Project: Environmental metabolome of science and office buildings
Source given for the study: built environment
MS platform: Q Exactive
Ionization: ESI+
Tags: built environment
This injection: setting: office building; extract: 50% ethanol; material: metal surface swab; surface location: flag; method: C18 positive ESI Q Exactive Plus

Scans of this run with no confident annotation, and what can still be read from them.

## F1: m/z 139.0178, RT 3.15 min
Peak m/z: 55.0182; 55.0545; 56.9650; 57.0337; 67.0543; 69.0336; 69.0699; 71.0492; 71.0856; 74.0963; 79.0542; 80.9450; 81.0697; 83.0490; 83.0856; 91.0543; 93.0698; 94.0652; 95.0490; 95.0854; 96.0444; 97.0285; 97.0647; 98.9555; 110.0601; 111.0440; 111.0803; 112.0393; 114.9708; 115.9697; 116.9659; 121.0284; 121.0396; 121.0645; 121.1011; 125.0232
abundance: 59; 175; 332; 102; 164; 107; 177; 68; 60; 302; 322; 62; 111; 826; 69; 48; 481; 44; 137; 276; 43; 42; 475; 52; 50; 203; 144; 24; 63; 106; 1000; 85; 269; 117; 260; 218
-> Fragments with one fitting formula: 57.0337 C3H5O+, 55.0545 C4H7+.

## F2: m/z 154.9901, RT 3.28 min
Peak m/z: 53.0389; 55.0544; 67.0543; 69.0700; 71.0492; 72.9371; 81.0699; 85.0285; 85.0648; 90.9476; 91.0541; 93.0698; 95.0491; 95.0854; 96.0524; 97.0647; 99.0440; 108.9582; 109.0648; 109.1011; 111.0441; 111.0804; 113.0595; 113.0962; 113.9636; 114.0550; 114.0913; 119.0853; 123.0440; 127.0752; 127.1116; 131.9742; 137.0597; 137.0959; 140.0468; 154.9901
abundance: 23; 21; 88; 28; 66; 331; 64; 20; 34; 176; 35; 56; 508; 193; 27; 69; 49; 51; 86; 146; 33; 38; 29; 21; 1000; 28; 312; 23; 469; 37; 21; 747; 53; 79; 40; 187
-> Reads as iron adduct ion (FeC4H7N2O+).

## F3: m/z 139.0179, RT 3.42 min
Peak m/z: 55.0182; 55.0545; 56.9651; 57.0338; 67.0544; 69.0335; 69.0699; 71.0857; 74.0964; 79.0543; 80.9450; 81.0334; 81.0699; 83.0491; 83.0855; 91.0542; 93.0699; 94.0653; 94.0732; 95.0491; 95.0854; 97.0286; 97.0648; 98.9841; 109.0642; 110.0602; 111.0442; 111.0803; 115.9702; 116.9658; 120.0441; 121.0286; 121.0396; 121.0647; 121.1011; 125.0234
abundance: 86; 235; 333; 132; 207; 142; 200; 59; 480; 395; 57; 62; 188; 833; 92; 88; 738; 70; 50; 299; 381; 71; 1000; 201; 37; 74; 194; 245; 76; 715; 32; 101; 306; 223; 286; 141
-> Fragments with one fitting formula: 57.0338 C3H5O+, 55.0545 C4H7+.

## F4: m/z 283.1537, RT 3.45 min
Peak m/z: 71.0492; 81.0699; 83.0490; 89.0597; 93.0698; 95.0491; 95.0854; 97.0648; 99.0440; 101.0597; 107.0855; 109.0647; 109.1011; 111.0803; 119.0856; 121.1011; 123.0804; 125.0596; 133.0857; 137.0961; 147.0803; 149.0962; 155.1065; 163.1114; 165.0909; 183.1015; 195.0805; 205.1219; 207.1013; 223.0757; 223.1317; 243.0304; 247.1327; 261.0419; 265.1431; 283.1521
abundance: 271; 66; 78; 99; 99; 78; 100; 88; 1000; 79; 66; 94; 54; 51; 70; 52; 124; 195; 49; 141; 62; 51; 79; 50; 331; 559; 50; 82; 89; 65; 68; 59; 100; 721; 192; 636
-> Ion C15H23O5+, likely [M+H]+ of C15H22O5; structure open. This scan alone may not settle the call.
Candidates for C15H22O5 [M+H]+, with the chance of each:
- 30% artemisinin, CC1CCC2C(C)C(=O)OC3OC4(C)CCC1C32OO4
- 5% CC1CCC2C(C)(C=O)OC3OC4(C)CCC1C32OO4
- 5% CC1CCC2C(C)C(=O)OC23C2OOC(C)(CCC13)O2
- 5% CC1C(=O)OC2OC3(C)CCC4(C)CCCC1C24OO3
- 5% CC1CCC2CC(=O)OC3(C)OC4(C)CCC1C23OO4
- 50% something else
Assigned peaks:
- 283.1521: C15H23O5+ precursor
- 265.1431: C15H21O4+ loss of H2O
- 247.1327: C15H19O3+ loss of 2 H2O
- 207.1013: C12H15O3+ loss of C3H8O2
- 205.1219: C13H17O2+ loss of C2H6O3
- 195.0805: C14H11O+ loss of CH12O4
- 183.1015: C10H15O3+
- 165.0909: C10H13O2+
- 163.1114: C11H15O+
- 155.1065: C9H15O2+
- 149.0962: C10H13O+
- 147.0803: C10H11O+
- 137.0961: C9H13O+
- 133.0857: C6H13O3+
- 125.0596: C7H9O2+
- 123.0804: C8H11O+
- 121.1011: C9H13+
- 119.0856: C9H11+
- 111.0803: C7H11O+
- 109.1011: C8H13+
- 109.0647: C7H9O+
- 107.0855: C8H11+
- 101.0597: C5H9O2+
- 99.0440: C5H7O2+
- 97.0648: C6H9O+
- 95.0854: C7H11+
- 95.0491: C6H7O+
- 93.0698: C7H9+
- 89.0597: C4H9O2+
- 83.0490: C5H7O+
- 81.0699: C6H9+
- 71.0492: C4H7O+

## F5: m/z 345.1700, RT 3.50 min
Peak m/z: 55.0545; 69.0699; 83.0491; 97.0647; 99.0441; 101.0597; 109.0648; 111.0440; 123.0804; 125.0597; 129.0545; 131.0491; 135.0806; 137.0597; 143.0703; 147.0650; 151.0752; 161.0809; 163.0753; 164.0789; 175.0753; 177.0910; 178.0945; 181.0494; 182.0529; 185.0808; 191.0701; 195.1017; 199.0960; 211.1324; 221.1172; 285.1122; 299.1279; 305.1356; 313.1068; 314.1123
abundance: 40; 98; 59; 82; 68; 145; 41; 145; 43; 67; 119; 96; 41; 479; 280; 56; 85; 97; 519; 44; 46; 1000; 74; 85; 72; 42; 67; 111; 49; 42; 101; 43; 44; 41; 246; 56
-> Ion C20H25O5+, likely [M+H]+ of C20H24O5; structure open.
Assigned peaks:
- 299.1279: C18H19O4+ loss of C2H6O
- 285.1122: C17H17O4+ loss of C3H8O
- 221.1172: C13H17O3+
- 211.1324: C12H19O3+
- 199.0960: C10H15O4+
- 195.1017: C11H15O3+
- 191.0701: C11H11O3+
- 185.0808: C9H13O4+
- 181.0494: C9H9O4+
- 177.0910: C11H13O2+
- 175.0753: C11H11O2+
- 163.0753: C10H11O2+
- 161.0809: C7H13O4+
- 151.0752: C9H11O2+
- 147.0650: C6H11O4+
- 143.0703: C7H11O3+
- 137.0597: C8H9O2+
- 135.0806: C9H11O+
- 131.0491: C9H7O+
- 129.0545: C6H9O3+
- 125.0597: C7H9O2+
- 123.0804: C8H11O+
- 111.0440: C6H7O2+
- 109.0648: C7H9O+
- 101.0597: C5H9O2+
- 99.0441: C5H7O2+
- 97.0647: C6H9O+
- 83.0491: C5H7O+
- 69.0699: C5H9+

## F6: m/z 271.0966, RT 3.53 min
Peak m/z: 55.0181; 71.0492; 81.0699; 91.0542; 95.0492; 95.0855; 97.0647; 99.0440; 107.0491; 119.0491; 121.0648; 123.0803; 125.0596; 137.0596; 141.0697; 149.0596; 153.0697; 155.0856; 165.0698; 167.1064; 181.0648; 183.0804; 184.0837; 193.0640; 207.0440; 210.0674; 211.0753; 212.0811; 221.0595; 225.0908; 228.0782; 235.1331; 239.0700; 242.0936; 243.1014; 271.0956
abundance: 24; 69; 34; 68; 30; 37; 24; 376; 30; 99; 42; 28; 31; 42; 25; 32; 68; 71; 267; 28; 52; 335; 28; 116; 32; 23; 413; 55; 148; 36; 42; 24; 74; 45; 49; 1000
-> Tentatively COc1cc(C=Cc2ccc(O)c(C=O)c2)ccc1O or a related isomer (C16H14O4, [M+H]+). Class: Stilbenes.
Candidates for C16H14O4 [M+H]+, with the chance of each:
- 12% COc1cc(C=Cc2ccc(O)c(C=O)c2)ccc1O
- 5% COc1cc(C=Cc2ccc(O)cc2)cc(C=O)c1O (in silico)
- 83% something else
Assigned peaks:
- 271.0956: C16H15O4+ precursor
- 243.1014: C15H15O3+ loss of CO
- 242.0936: C15H14O3+•
- 239.0700: C15H11O3+ loss of CH4O
- 228.0782: C14H12O3+•
- 225.0908: C15H13O2+ loss of CH2O2
- 221.0595: C15H9O2+ loss of CH6O2
- 211.0753: C14H11O2+ loss of C2H4O2
- 193.0640: C14H9O+ loss of C2H6O3
- 183.0804: C13H11O+ loss of C3H4O3
- 181.0648: C13H9O+ loss of C3H6O3
- 165.0698: C13H9+
- 155.0856: C12H11+
- 153.0697: C12H9+
- 149.0596: C9H9O2+
- 141.0697: C11H9+
- 137.0596: C8H9O2+
- 125.0596: C7H9O2+
- 123.0803: C8H11O+
- 121.0648: C8H9O+
- 119.0491: C8H7O+
- 107.0491: C7H7O+
- 99.0440: C5H7O2+
- 97.0647: C6H9O+
- 95.0492: C6H7O+
- 91.0542: C7H7+
- 81.0699: C6H9+
- 71.0492: C4H7O+
- 55.0181: C3H3O+

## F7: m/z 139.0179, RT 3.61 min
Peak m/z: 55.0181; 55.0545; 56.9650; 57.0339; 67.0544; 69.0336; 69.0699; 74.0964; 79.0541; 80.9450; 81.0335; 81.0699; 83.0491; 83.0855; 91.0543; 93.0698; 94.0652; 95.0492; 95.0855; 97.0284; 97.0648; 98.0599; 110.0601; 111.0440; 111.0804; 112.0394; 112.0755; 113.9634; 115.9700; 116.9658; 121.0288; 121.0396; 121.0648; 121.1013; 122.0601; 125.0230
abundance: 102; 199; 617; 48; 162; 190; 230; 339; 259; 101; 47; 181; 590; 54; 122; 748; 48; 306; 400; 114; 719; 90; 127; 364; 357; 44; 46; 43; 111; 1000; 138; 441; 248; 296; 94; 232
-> No annotation.

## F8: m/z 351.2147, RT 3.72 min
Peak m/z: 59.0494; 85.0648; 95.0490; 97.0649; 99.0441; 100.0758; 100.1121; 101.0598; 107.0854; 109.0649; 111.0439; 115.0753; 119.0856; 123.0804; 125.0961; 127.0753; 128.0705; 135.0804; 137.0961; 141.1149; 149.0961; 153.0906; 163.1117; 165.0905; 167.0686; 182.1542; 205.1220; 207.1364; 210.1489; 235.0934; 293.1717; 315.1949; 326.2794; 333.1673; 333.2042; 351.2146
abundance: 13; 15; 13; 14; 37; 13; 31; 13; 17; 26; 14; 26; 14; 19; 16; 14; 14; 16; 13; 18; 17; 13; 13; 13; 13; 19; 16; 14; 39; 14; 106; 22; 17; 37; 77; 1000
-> Ion C18H32NaO5+, likely [M+Na]+ of C18H32O5; structure open. This scan alone may not settle the call.
Assigned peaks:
- 351.2146: C18H32NaO5+ precursor
- 333.2042: C18H30NaO4+ loss of H2O
- 293.1717: C15H26NaO4+ loss of C3H6O
- 235.0934: C11H16NaO4+
- 207.1364: C11H20NaO2+
- 167.0686: C7H12NaO3+
- 165.0905: C10H13O2+
- 163.1117: C11H15O+
- 153.0906: C9H13O2+
- 149.0961: C10H13O+
- 137.0961: C9H13O+
- 135.0804: C9H11O+
- 127.0753: C7H11O2+
- 125.0961: C8H13O+
- 123.0804: C8H11O+
- 119.0856: C9H11+
- 115.0753: C6H11O2+
- 111.0439: C6H7O2+
- 109.0649: C7H9O+
- 107.0854: C8H11+
- 101.0598: C5H9O2+
- 99.0441: C5H7O2+
- 97.0649: C6H9O+
- 95.0490: C6H7O+
- 85.0648: C5H9O+
- 59.0494: C3H7O+

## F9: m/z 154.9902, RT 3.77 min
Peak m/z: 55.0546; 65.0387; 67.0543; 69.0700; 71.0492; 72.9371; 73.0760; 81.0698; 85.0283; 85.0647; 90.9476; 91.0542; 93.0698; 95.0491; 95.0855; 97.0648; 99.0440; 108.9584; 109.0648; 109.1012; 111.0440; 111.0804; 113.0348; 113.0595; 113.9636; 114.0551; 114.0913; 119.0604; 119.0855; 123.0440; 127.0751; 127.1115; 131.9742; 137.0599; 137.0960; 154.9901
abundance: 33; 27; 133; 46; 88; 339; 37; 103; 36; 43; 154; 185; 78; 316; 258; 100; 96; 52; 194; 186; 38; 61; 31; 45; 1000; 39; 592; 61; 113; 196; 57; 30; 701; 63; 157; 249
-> Reads as iron adduct ion (FeC4H7N2O+). This scan alone may not settle the call.

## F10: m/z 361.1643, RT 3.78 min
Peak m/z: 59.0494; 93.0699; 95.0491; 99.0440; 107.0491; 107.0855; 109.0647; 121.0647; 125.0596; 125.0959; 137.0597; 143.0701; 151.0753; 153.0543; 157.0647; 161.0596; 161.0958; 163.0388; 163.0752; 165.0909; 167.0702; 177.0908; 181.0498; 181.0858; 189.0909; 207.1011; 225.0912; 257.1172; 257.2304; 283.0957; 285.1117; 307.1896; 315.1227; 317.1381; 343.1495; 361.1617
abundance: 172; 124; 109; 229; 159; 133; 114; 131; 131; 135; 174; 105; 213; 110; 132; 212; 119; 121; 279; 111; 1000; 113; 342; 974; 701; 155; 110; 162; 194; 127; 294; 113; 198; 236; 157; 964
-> The ion at 181.0858 would be the monomer if this is a proton-bound dimer. Losses from the precursor: C2H6O to 315.1227. Tentative formulas, best first: C20H25O6+, score 0.84. Under C20H25O6+: fragments: 317.1381 C18H21O5+, 315.1227 C18H19O5+, 285.1117 C17H17O4+, 283.0957 C17H15O4+, 257.1172 C16H17O3+, 225.0912 C15H13O2+, 207.1011 C12H15O3+, 189.0909 C12H13O2+, 181.0858 C10H13O3+, 181.0498 C9H9O4+, 177.0908 C11H13O2+, 167.0702 C9H11O3+, 165.0909 C10H13O2+, 163.0752 C10H11O2+, 163.0388 C9H7O3+, 161.0958 C11H13O+, 161.0596 C10H9O2+, 157.0647 C11H9O+, 153.0543 C8H9O3+, 151.0753 C9H11O2+, 143.0701 C7H11O3+, 137.0597 C8H9O2+, 125.0959 C8H13O+, 125.0596 C7H9O2+, 121.0647 C8H9O+, 109.0647 C7H9O+, 107.0855 C8H11+, 107.0491 C7H7O+, 99.0440 C5H7O2+, 95.0491 C6H7O+, 93.0699 C7H9+, 59.0494 C3H7O+.

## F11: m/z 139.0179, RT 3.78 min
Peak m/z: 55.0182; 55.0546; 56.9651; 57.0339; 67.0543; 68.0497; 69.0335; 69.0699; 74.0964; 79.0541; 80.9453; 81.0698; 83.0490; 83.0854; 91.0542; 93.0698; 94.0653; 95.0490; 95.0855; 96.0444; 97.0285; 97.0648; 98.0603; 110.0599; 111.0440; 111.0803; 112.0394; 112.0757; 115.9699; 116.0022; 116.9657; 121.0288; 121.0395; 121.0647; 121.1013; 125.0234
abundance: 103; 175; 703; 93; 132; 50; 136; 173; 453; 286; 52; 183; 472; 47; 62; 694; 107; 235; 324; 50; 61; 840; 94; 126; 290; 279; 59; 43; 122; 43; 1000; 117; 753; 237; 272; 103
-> Fragments with one fitting formula: 57.0339 C3H5O+, 55.0546 C4H7+.

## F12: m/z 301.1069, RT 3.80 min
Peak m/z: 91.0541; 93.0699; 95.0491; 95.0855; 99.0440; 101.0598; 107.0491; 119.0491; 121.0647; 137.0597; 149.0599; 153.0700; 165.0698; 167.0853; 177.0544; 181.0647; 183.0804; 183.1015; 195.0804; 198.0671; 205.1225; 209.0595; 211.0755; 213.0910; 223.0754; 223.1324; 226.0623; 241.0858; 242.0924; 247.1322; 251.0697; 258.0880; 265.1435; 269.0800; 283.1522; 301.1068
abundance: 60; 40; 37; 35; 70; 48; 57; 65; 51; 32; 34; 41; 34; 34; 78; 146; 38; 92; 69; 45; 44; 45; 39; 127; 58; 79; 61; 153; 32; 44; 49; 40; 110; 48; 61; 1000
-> Ion C17H17O5+, likely [M+H]+ of C17H16O5; structure open. Class: Stilbenes.
Candidates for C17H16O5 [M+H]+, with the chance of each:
- 23% COc1cc(C=Cc2cc(C=O)c(O)c(OC)c2)ccc1O
- 3% COc1cc(C=Cc2cc(C=O)cc(OC)c2O)ccc1O (in silico)
- 74% something else
Assigned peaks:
- 301.1068: C17H17O5+ precursor
- 269.0800: C16H13O4+ loss of CH4O
- 258.0880: C15H14O4+•
- 251.0697: C16H11O3+ loss of CH6O2
- 241.0858: C15H13O3+ loss of C2H4O2
- 226.0623: C14H10O3+•
- 223.0754: C15H11O2+ loss of C2H6O3
- 213.0910: C14H13O2+ loss of C3H4O3
- 211.0755: C14H11O2+ loss of C3H6O3
- 209.0595: C14H9O2+ loss of C3H8O3
- 198.0671: C13H10O2+•
- 195.0804: C14H11O+
- 183.0804: C13H11O+
- 181.0647: C13H9O+
- 177.0544: C10H9O3+
- 167.0853: C13H11+
- 165.0698: C13H9+
- 153.0700: C12H9+
- 149.0599: C9H9O2+
- 137.0597: C8H9O2+
- 121.0647: C8H9O+
- 119.0491: C8H7O+
- 107.0491: C7H7O+
- 101.0598: C5H9O2+
- 99.0440: C5H7O2+
- 95.0855: C7H11+
- 95.0491: C6H7O+
- 93.0699: C7H9+
- 91.0541: C7H7+

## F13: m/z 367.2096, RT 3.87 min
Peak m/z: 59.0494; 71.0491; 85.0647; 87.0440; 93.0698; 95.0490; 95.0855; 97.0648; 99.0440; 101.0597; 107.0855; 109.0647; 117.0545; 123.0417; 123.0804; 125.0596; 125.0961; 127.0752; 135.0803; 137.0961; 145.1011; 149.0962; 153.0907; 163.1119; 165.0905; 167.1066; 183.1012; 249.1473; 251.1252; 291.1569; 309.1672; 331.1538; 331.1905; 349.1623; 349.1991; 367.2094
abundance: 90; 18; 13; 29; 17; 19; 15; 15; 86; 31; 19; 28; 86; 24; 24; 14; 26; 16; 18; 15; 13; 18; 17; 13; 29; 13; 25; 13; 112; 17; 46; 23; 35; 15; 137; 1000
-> A weak lead: FA 18:2;O4, C18H32O6, [M+Na]+.
Assigned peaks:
- 367.2094: C18H32NaO6+ precursor
- 349.1991: C18H30NaO5+ loss of H2O
- 309.1672: C15H26NaO5+ loss of C3H6O
- 291.1569: C15H24NaO4+ loss of C3H8O2
- 251.1252: C12H20NaO4+
- 183.1012: C10H15O3+
- 167.1066: C10H15O2+
- 165.0905: C10H13O2+
- 163.1119: C11H15O+
- 153.0907: C9H13O2+
- 149.0962: C10H13O+
- 145.1011: C11H13+
- 137.0961: C9H13O+
- 135.0803: C9H11O+
- 127.0752: C7H11O2+
- 125.0961: C8H13O+
- 125.0596: C7H9O2+
- 123.0804: C8H11O+
- 123.0417: C5H8NaO2+
- 117.0545: C5H9O3+
- 109.0647: C7H9O+
- 107.0855: C8H11+
- 101.0597: C5H9O2+
- 99.0440: C5H7O2+
- 97.0648: C6H9O+
- 95.0855: C7H11+
- 95.0490: C6H7O+
- 93.0698: C7H9+
- 87.0440: C4H7O2+
- 85.0647: C5H9O+
- 71.0491: C4H7O+
- 59.0494: C3H7O+

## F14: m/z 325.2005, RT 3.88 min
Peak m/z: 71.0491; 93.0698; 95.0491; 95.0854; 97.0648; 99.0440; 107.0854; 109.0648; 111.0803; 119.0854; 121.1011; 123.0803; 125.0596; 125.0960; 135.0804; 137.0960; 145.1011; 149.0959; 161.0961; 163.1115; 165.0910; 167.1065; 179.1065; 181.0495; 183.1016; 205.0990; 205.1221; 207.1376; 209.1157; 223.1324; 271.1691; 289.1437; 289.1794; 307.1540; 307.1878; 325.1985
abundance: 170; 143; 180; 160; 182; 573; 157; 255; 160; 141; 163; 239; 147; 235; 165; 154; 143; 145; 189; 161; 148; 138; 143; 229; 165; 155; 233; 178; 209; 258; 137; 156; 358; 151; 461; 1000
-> Losses from the precursor: 2 H2O to 289.1794, 3 H2O to 271.1691. Fragments with one fitting formula: 165.0910 C10H13O2+, 163.1115 C11H15O+, 149.0959 C10H13O+, 145.1011 C11H13+, 137.0960 C9H13O+, 135.0804 C9H11O+, 125.0960 C8H13O+, 125.0596 C7H9O2+, 123.0803 C8H11O+, 121.1011 C9H13+, 119.0854 C9H11+, 111.0803 C7H11O+, 109.0648 C7H9O+, 107.0854 C8H11+, 99.0440 C5H7O2+, 97.0648 C6H9O+, 95.0854 C7H11+, 95.0491 C6H7O+, 93.0698 C7H9+, 71.0491 C4H7O+.

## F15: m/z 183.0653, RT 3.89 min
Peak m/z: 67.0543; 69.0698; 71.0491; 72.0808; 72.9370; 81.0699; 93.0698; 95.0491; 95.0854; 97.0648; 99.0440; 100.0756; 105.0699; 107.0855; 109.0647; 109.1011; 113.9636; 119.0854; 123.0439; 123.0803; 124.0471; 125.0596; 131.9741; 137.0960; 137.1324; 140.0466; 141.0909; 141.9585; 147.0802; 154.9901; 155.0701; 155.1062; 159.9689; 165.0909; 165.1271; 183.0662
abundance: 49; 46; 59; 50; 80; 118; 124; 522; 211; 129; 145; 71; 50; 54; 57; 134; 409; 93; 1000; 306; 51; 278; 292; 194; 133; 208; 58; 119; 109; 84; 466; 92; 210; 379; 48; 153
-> Tentatively Syringaldehyde, COc1cc(C=O)cc(OC)c1O or a related isomer (C9H10O4, [M+H]+). Class: Phenols.
Candidates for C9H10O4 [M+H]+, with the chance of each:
- 19% Syringaldehyde, COc1cc(C=O)cc(OC)c1O
- 81% something else
Assigned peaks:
- 183.0662: C9H11O4+ precursor
- 155.0701: C8H11O3+ loss of CO
- 140.0466: C7H8O3+•
- 125.0596: C7H9O2+ loss of C2H2O2
- 123.0439: C7H7O2+ loss of C2H4O2
- 109.0647: C7H9O+ loss of C2H2O3
- 105.0699: C8H9+ loss of CH2O4
- 99.0440: C5H7O2+ loss of C4H4O2
- 97.0648: C6H9O+ loss of C3H2O3
- 95.0854: C7H11+ loss of C2O4
- 95.0491: C6H7O+ loss of C3H4O3
- 93.0698: C7H9+ loss of C2H2O4
- 81.0699: C6H9+
- 71.0491: C4H7O+
- 69.0698: C5H9+
- 67.0543: C5H7+

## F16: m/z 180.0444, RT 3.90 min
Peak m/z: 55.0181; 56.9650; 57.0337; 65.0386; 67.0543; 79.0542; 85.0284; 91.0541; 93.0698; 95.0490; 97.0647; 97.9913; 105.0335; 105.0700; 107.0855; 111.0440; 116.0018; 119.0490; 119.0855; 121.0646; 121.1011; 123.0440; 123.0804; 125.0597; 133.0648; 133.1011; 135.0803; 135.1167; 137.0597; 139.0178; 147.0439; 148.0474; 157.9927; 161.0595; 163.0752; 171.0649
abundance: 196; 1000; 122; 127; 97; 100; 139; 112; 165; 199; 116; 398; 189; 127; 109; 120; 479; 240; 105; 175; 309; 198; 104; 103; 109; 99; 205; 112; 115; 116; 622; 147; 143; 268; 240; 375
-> Fragments with one fitting formula: 105.0700 C8H9+, 85.0284 C4H5O2+, 57.0337 C3H5O+, 55.0181 C3H3O+.
